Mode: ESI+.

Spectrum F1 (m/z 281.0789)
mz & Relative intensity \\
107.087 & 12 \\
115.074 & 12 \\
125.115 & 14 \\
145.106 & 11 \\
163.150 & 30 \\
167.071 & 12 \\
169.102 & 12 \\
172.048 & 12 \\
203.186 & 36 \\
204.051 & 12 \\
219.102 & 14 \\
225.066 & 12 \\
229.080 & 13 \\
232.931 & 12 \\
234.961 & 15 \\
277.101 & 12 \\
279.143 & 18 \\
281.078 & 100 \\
Fragments with one fitting formula: 169.102 C13H13+. Formula: undetermined. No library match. RT 264 s.

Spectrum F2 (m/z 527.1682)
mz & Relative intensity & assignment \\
189.055 & 9 & C11H9O3+ \\
262.090 & 9 &  \\
266.025 & 9 &  \\
267.064 & 100 &  \\
267.101 & 10 &  \\
268.065 & 16 &  \\
272.042 & 10 &  \\
280.073 & 12 &  \\
281.079 & 87 & C15H14NaO4+ \\
282.086 & 29 &  \\
283.095 & 43 &  \\
285.073 & 23 &  \\
299.089 & 35 & C15H16NaO5+ \\
301.112 & 36 &  \\
302.097 & 9 &  \\
447.124 & 9 &  \\
484.143 & 16 &  \\
525.159 & 19 &  \\
C29H28NaO8+; most likely C29H28O8 as [M+Na]+. No structure assigned. A better scan would help confirm this. RT 276 s.

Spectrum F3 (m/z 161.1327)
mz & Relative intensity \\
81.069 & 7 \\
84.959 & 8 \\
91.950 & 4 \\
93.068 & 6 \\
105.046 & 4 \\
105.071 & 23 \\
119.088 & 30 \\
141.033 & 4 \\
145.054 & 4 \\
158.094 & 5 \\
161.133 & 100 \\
Composition C12H17+; not identified further. A better scan would help confirm this. RT 273 s.

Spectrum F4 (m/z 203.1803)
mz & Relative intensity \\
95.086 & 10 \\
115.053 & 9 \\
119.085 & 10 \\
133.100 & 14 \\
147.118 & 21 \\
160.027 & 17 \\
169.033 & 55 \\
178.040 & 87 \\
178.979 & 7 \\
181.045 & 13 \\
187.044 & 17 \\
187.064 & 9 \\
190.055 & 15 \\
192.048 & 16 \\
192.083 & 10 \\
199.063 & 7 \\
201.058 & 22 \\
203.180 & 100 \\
Composition C15H23+; not identified further. A better scan would help confirm this. Some main peaks are unassigned, so the spectrum may be mixed. RT 273 s.

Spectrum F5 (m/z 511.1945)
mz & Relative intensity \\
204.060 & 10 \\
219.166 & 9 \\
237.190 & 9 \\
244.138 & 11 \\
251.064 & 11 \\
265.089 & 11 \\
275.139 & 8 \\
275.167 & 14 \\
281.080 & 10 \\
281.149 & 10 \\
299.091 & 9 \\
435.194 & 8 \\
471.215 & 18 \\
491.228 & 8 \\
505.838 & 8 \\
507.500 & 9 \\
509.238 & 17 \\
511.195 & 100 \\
Ion formula probably C26H32NaO9+. A better scan would help confirm this. RT 260 s.

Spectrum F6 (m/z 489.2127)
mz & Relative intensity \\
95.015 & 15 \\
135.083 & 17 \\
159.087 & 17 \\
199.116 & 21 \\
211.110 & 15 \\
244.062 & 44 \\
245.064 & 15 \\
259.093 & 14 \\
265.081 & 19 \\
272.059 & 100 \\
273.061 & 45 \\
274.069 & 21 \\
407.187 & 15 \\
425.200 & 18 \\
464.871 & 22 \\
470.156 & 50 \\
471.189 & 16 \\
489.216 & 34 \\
Composition C26H33O9+; not identified further. A better scan would help confirm this. Some main peaks are unassigned, so the spectrum may be mixed. RT 261 s.

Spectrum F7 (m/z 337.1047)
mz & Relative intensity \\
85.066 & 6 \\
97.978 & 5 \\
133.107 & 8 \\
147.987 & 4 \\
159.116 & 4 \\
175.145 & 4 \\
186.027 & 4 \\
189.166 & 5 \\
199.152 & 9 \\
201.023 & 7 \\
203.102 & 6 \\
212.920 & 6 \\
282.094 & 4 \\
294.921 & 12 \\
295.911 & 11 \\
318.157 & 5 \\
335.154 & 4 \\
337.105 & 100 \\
Composition C18H18NaO5+; not identified further. This ion alone may not settle the call. RT 267 s.

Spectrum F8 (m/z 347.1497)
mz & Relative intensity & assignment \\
85.065 & 14 & C5H9O+ \\
175.039 & 48 & C10H7O3+ \\
215.033 & 22 & C12H7O4+ \\
217.082 & 13 &  \\
219.030 & 20 & C11H7O5+ \\
227.071 & 35 & C14H11O3+ \\
228.078 & 16 &  \\
231.068 & 14 & C13H11O4+ \\
233.194 & 13 &  \\
243.169 & 19 &  \\
245.082 & 100 & C14H13O4+ \\
252.911 & 12 &  \\
273.082 & 24 &  \\
287.132 & 14 &  \\
291.091 & 12 &  \\
329.139 & 23 & C19H21O5+ \\
345.163 & 11 &  \\
347.149 & 81 & precursor \\
C19H23O6+; most likely C19H22O6 as [M+H]+. No structure assigned. Likely class: Coumarins and derivatives. RT 272 s.
Possible structures for C19H22O6 [M+H]+ (probability): CC(C)CC(=O)OC1C(O)c2c(ccc3ccc(=O)oc23)OC1(C)C (0.20) | not listed (0.80)

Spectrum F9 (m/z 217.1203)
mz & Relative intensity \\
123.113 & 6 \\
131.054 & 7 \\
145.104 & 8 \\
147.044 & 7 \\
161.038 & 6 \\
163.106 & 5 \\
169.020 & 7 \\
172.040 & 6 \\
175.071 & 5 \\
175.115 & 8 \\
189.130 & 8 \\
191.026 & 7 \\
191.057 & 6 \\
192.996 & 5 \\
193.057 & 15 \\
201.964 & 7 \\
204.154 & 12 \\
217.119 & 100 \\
Composition C12H18NaO2+; not identified further. This ion alone may not settle the call. RT 259 s.

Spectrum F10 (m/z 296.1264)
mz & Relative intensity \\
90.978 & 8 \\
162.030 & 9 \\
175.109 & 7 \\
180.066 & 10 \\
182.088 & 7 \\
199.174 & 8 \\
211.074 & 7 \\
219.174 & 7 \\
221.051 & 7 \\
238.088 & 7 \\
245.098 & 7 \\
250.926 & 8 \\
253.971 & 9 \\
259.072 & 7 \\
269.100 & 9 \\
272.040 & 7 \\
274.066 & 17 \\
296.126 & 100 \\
Ion formula probably C16H19NNaO3+. This ion alone may not settle the call. RT 265 s.

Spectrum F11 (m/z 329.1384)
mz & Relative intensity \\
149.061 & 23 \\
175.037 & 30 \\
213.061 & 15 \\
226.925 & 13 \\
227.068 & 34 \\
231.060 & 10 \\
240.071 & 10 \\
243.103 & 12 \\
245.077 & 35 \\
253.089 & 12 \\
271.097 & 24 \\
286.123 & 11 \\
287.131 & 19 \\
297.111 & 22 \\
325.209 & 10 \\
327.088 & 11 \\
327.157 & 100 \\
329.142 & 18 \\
Ion formula probably C19H21O5+. RT 272 s.

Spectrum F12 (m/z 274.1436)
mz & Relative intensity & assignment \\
175.071 & 18 &  \\
176.071 & 10 & C10H10NO2+ \\
198.100 & 12 &  \\
202.088 & 32 & C12H12NO2+ \\
224.108 & 49 & C15H14NO+ \\
226.088 & 78 & C14H12NO2+ \\
229.080 & 33 &  \\
234.950 & 11 &  \\
242.061 & 8 &  \\
245.080 & 99 &  \\
252.962 & 11 &  \\
256.132 & 100 & C16H18NO2+ \\
257.071 & 9 &  \\
257.132 & 15 &  \\
257.969 & 10 &  \\
259.093 & 9 &  \\
272.092 & 43 &  \\
274.144 & 31 & precursor \\
C16H20NO3+; most likely C16H19NO3 as [M+H]+. No structure assigned. Likely class: Quinolines and derivatives. RT 267 s.
Possible structures for C16H19NO3 [M+H]+ (probability): COc1c(C=CC(C)(C)O)c(=O)n(C)c2ccccc12 (0.30) | not listed (0.70)

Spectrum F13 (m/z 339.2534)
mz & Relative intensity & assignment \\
85.064 & 7 & C5H9O+ \\
135.119 & 4 &  \\
137.094 & 4 &  \\
145.103 & 8 & C11H13+ \\
147.117 & 8 & C11H15+ \\
159.118 & 16 & C12H15+ \\
161.131 & 8 &  \\
163.115 & 4 &  \\
177.163 & 4 & C13H21+ \\
179.146 & 5 &  \\
201.164 & 47 &  \\
219.175 & 100 & C15H23O+ \\
220.178 & 14 &  \\
237.187 & 11 & C15H25O2+ \\
321.243 & 9 & C20H33O3+ \\
322.245 & 3 &  \\
337.104 & 17 &  \\
339.254 & 94 & precursor \\
C20H35O4+; most likely C20H34O4 as [M+H]+. No structure assigned. RT 257 s.

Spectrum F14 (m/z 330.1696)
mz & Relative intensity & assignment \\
88.074 & 11 &  \\
147.122 & 10 &  \\
149.063 & 14 &  \\
181.020 & 10 &  \\
184.088 & 15 &  \\
186.058 & 21 &  \\
206.083 & 15 & C11H12NO3+ \\
213.056 & 18 & C13H9O3+ \\
228.101 & 100 & C14H14NO2+ \\
230.101 & 11 &  \\
233.120 & 10 &  \\
240.069 & 11 &  \\
245.082 & 12 & C14H13O4+ \\
249.136 & 13 &  \\
272.107 & 16 &  \\
285.154 & 11 &  \\
297.123 & 14 &  \\
309.081 & 11 &  \\
Ion formula probably C19H24NO4+. RT 278 s.

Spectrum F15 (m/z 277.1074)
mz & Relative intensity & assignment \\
176.054 & 4 &  \\
185.061 & 4 & C12H9O2+ \\
187.037 & 8 &  \\
189.056 & 6 & C11H9O3+ \\
190.061 & 17 &  \\
213.088 & 7 &  \\
216.940 & 5 &  \\
227.095 & 5 &  \\
229.081 & 15 &  \\
230.095 & 5 &  \\
234.952 & 15 &  \\
245.081 & 90 & C14H13O4+ \\
246.086 & 15 &  \\
252.972 & 9 &  \\
257.141 & 11 &  \\
257.966 & 6 &  \\
259.094 & 5 &  \\
277.106 & 100 &  \\
C15H17O5+; most likely C15H16O5 as [M+H]+. No structure assigned. RT 269 s.

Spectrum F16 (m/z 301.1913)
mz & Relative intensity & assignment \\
80.993 & 3 &  \\
105.034 & 20 & C7H5O+ \\
105.070 & 3 &  \\
135.080 & 68 & C9H11O+ \\
136.085 & 4 &  \\
196.115 & 5 &  \\
213.051 & 3 &  \\
222.082 & 3 &  \\
234.953 & 3 &  \\
252.092 & 3 &  \\
256.028 & 3 &  \\
256.133 & 100 & C16H18NO2+ \\
257.137 & 22 &  \\
257.842 & 3 &  \\
259.109 & 4 &  \\
259.169 & 4 &  \\
277.184 & 3 &  \\
278.110 & 3 &  \\
C18H25N2O2+; most likely C18H24N2O2 as [M+H]+. No structure assigned. RT 279 s.
Possible structures for C18H24N2O2 [M+H]+ (probability): N-[4-[5-[(dimethylamino)methyl]furan-2-yl]butyl]benzamide, CN(C)Cc1ccc(CCCCNC(=O)c2ccccc2)o1 (0.08) | CC(CN(C)C)N1C(=O)CC2(CCCc3ccccc32)C1=O (0.03) | not listed (0.89)

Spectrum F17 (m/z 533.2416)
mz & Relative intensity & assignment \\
259.100 & 2 &  \\
272.123 & 3 &  \\
277.179 & 4 &  \\
278.116 & 100 & C16H17NNaO2+ \\
279.120 & 22 &  \\
285.114 & 2 &  \\
288.118 & 2 &  \\
460.435 & 2 &  \\
493.182 & 3 &  \\
495.199 & 12 &  \\
513.216 & 4 &  \\
Tentatively N-(4-methoxyphenethyl)benzamide, COc1ccc(CCNC(=O)c2ccccc2)cc1 (C16H17NO2, [2M+Na]+). This ion alone may not settle the call. RT 279 s.

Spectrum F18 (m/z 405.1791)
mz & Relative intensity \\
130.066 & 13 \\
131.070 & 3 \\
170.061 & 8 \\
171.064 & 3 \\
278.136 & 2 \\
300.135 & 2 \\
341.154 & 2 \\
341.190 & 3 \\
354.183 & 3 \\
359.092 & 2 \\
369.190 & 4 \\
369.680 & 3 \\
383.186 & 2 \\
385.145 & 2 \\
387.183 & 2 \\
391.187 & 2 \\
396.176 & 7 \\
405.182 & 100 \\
Ion formula probably C24H25N2O4+. A better scan would help confirm this. RT 269 s.

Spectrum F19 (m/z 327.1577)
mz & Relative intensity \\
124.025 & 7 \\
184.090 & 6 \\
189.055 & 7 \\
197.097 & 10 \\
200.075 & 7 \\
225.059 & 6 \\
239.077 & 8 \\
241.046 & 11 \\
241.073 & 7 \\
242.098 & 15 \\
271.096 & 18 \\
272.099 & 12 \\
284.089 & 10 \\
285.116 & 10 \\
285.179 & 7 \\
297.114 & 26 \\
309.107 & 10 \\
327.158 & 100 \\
Composition C20H23O4+; not identified further. A better scan would help confirm this. RT 267 s.

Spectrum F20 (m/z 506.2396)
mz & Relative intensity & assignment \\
143.085 & 20 & C11H11+ \\
175.036 & 22 &  \\
187.074 & 20 &  \\
195.080 & 19 & C14H11O+ \\
197.099 & 29 &  \\
217.083 & 18 &  \\
275.165 & 18 & C17H23O3+ \\
281.121 & 40 &  \\
283.126 & 18 &  \\
285.113 & 19 & C17H17O4+ \\
412.185 & 29 &  \\
427.208 & 27 &  \\
443.155 & 21 &  \\
443.210 & 59 & C25H31O7+ \\
453.191 & 28 & C26H29O7+ \\
471.200 & 64 & C26H31O8+ \\
489.215 & 100 & C26H33O9+ \\
490.217 & 19 &  \\
Ion formula probably C26H36NO9+. RT 259 s.
Possible structures for C26H32O9 [M+NH4]+ (probability): isolimonoic acid, CC1(C)OCC2(C(O)CC(=O)O)C1CC(=O)C1(C)C2CCC2(C)C(c3ccoc3)OC(=O)C3OC321 (0.12) | Limonoate A-ring-lactone, CC1(C)OC2CC(=O)OCC23C1CC(=O)C1(C)C3CCC(C)(C(O)c2ccoc2)C12OC2C(=O)O (0.03) | not listed (0.85)

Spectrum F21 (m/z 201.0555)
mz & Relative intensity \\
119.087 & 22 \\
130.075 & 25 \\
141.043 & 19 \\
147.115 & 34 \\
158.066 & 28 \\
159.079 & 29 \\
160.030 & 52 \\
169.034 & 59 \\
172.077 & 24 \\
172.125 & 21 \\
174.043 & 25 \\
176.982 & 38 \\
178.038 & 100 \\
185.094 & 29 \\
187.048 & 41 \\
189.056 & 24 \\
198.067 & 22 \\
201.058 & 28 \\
Formula: undetermined. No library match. RT 274 s.

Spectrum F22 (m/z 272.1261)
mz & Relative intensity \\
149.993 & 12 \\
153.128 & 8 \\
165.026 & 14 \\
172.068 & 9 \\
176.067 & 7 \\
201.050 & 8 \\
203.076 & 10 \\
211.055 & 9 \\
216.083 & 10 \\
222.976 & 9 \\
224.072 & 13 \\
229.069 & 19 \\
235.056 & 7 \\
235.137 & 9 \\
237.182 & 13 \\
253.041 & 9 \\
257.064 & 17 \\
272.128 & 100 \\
Ion formula probably C14H19NNaO3+. This ion alone may not settle the call. RT 270 s.

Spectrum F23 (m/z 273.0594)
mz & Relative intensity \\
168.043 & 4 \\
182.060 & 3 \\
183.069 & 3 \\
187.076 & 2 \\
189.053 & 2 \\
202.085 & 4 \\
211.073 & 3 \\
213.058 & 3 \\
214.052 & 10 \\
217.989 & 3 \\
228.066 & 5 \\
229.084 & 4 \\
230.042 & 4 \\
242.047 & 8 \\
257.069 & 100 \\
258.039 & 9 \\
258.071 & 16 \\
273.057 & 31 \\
Tentative formulas, best first: C11H13O8+, score 0.38. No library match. RT 260 s.

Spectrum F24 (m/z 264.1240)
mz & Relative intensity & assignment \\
86.024 & 27 & C3H4NO2+ \\
119.089 & 8 &  \\
121.004 & 5 &  \\
121.029 & 13 & C7H5O2+ \\
131.048 & 6 &  \\
145.096 & 5 &  \\
177.039 & 8 &  \\
179.049 & 7 & C13H7O+ \\
180.066 & 100 & C9H10NO3+ \\
181.038 & 8 &  \\
181.068 & 6 &  \\
199.968 & 6 &  \\
217.084 & 5 &  \\
218.040 & 5 &  \\
218.075 & 7 &  \\
236.920 & 6 &  \\
243.011 & 7 &  \\
252.959 & 5 &  \\
Ion formula probably C14H18NO4+. RT 263 s.

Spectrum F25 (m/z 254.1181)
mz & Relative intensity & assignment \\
77.035 & 3 &  \\
96.053 & 3 &  \\
105.034 & 100 & C7H5O+ \\
184.969 & 2 &  \\
203.025 & 3 &  \\
211.119 & 5 &  \\
226.078 & 2 &  \\
229.998 & 3 &  \\
234.950 & 4 &  \\
235.940 & 3 &  \\
248.942 & 2 &  \\
248.973 & 2 &  \\
254.119 & 82 & precursor \\
Composition C16H16NO2+; not identified further. A better scan would help confirm this. RT 266 s.

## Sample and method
Source: Citrus sinensis
Acquired on: maXis 4G
Preparation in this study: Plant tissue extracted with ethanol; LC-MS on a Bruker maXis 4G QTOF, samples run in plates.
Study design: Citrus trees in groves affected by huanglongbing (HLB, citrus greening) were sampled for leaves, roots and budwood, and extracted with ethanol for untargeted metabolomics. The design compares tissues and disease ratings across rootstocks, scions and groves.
Genotype: rootstock: Sour Orange
Health: Sick
Material: Roots
Hlb disease rating: 4.5
Strain: Parson Brown
Data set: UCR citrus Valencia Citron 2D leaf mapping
